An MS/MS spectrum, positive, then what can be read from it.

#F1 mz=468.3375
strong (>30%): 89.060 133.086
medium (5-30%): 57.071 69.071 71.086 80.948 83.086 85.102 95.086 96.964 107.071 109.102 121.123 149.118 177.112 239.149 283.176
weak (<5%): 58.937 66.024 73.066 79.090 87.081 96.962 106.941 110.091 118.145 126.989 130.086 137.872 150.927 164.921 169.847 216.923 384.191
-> Low-mass fragments fit 149.118 C7H17O3+, 133.086 C6H13O3+, 109.102 C8H13+, 107.071 C4H11O3+, 95.086 C7H11+, 89.060 C4H9O2+, 85.102 C6H13+, 83.086 C6H11+, 71.086 C5H11+, 69.071 C5H9+, 57.071 C4H9+. Retention 9.5 min. CE 27.5.

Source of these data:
Sample origin: Homo sapiens
MS platform: Thermo Q Exactive Orbitrap
Clinical group: healthy
Extract: hexane phase (neutral lipids)
Material: adipose tissue
Sample: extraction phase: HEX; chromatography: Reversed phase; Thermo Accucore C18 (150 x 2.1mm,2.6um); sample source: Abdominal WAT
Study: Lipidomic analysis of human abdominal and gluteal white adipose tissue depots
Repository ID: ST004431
